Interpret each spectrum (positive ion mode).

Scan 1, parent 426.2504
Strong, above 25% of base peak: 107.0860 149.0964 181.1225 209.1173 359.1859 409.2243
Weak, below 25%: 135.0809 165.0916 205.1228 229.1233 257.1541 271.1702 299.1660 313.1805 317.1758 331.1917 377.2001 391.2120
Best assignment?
Likely formula C22H32O7 ([M+NH4]+, ion C22H36NO7+). This scan alone may not settle the call. (p = 0.80). Eluted at 5.2 min.
Annotated peaks: 409.2243 C22H33O7+ (loss of NH3); 391.2120 C22H31O6+ (loss of H2O + NH3); 359.1859 C21H27O5+ (loss of CH9NO2); 331.1917 C20H27O4+ (loss of C2H9NO3); 317.1758 C19H25O4+; 313.1805 C20H25O3+; 299.1660 C19H23O3+; 229.1233 C15H17O2+; 209.1173 C12H17O3+; 205.1228 C13H17O2+; 181.1225 C11H17O2+; 165.0916 C10H13O2+; 149.0964 C10H13O+; 135.0809 C9H11O+; 107.0860 C8H11+

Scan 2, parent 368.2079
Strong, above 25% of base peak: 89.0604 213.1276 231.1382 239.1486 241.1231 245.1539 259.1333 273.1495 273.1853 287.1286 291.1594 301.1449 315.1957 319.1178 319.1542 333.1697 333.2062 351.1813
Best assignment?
Best ion formula, uncertain: C19H30NO6+. (p = 0.57). Eluted at 5.2 min.
Annotated peaks: 351.1813 C19H27O6+ (loss of NH3); 333.1697 C19H25O5+ (loss of H2O + NH3); 319.1542 C18H23O5+ (loss of CH7NO); 301.1449 C18H21O4+ (loss of CH9NO2); 291.1594 C17H23O4+ (loss of C2H7NO2); 287.1286 C17H19O4+ (loss of C2H11NO2); 273.1853 C18H25O2+ (loss of CH5NO4); 273.1495 C17H21O3+ (loss of C2H9NO3); 259.1333 C16H19O3+; 245.1539 C16H21O2+; 241.1231 C16H17O2+; 231.1382 C15H19O2+; 89.0604 C4H9O2+

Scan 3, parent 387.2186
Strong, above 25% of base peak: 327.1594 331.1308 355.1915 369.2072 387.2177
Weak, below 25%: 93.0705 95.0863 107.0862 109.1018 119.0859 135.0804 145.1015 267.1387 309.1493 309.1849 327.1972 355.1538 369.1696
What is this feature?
Best ion formula, uncertain: C23H31O5+. This scan alone may not settle the call. (p = 0.66). Eluted at 5.2 min.
Annotated peaks: 387.2177 precursor; 369.2072 C23H29O4+ (loss of H2O); 355.1915 C22H27O4+ (loss of CH4O); 327.1972 C21H27O3+ (loss of C2H4O2); 327.1594 C20H23O4+ (loss of C3H8O); 309.1849 C21H25O2+ (loss of C2H6O3); 309.1493 C20H21O3+ (loss of C3H10O2); 267.1387 C18H19O2+; 145.1015 C11H13+; 135.0804 C9H11O+; 119.0859 C9H11+; 109.1018 C8H13+; 107.0862 C8H11+; 95.0863 C7H11+; 93.0705 C7H9+

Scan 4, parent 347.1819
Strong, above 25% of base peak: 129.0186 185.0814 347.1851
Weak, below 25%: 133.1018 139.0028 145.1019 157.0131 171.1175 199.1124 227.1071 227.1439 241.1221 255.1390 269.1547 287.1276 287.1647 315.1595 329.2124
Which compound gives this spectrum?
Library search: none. Formula candidates: C18H28NaO5+ 0.12. Fragments with one fitting formula: 171.1175 C13H15+, 145.1019 C11H13+, 133.1018 C10H13+. Eluted at 5.2 min.

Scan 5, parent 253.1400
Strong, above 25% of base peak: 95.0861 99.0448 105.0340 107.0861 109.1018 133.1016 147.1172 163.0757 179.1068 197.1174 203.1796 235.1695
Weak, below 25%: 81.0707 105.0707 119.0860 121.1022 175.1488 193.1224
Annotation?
Best ion formula, uncertain: C12H22NaO4+. This spectrum alone may not be enough to confirm it. (p = 0.55). Eluted at 5.3 min.
Annotated peaks: 197.1174 C11H17O3+ (loss of CH5NaO); 193.1224 C12H17O2+ (loss of H5NaO2); 179.1068 C11H15O2+ (loss of CH7NaO2); 147.1172 C11H15+; 133.1016 C10H13+; 121.1022 C9H13+; 119.0860 C9H11+; 109.1018 C8H13+; 107.0861 C8H11+; 105.0707 C8H9+; 105.0340 C7H5O+; 99.0448 C5H7O2+; 95.0861 C7H11+; 81.0707 C6H9+

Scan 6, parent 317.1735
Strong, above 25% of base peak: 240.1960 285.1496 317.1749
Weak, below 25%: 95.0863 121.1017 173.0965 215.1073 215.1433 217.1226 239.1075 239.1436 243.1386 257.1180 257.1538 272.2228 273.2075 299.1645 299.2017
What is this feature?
Best ion formula, uncertain: C19H25O4+. This scan alone may not settle the call. (p = 0.85). Eluted at 5.3 min.
Annotated peaks: 317.1749 precursor; 299.1645 C19H23O3+ (loss of H2O); 285.1496 C18H21O3+ (loss of CH4O); 257.1538 C17H21O2+ (loss of C2H4O2); 257.1180 C16H17O3+ (loss of C3H8O); 243.1386 C16H19O2+ (loss of C3H6O2); 239.1436 C17H19O+ (loss of C2H6O3); 239.1075 C16H15O2+ (loss of C3H10O2); 217.1226 C14H17O2+; 215.1433 C15H19O+; 215.1073 C14H15O2+; 173.0965 C12H13O+; 121.1017 C9H13+; 95.0863 C7H11+

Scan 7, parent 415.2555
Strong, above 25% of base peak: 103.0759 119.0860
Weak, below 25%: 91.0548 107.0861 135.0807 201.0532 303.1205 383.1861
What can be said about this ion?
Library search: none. Formula candidates: C18H39O10+ 0.18. Fragments with one fitting formula: 119.0860 C9H11+, 107.0861 C8H11+, 103.0759 C5H11O2+. Eluted at 5.3 min.

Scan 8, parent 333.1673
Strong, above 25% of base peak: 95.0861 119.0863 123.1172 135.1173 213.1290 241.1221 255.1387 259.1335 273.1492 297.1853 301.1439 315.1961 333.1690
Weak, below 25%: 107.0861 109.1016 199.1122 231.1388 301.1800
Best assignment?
Best ion formula, uncertain: C17H26NaO5+. (p = 0.80). Eluted at 5.3 min.
Annotated peaks: 333.1690 precursor; 301.1439 C16H22NaO4+ (loss of CH4O); 273.1492 C17H21O3+ (loss of H5NaO2); 259.1335 C16H19O3+ (loss of CH7NaO2); 255.1387 C17H19O2+ (loss of H7NaO3); 241.1221 C14H18NaO2+ (loss of C3H8O3); 231.1388 C15H19O2+; 213.1290 C15H17O+; 199.1122 C14H15O+; 135.1173 C10H15+; 123.1172 C9H15+; 119.0863 C9H11+; 109.1016 C8H13+; 107.0861 C8H11+; 95.0861 C7H11+

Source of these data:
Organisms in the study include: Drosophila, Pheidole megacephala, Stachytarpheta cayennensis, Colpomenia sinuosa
MS platform: Q Exactive
Latitude and longitude as deposited: 21.63 N, 158.04 W
Material: seawater dissolved organic matter
Method: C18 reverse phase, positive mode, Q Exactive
Extract: methanol (100%)
Project: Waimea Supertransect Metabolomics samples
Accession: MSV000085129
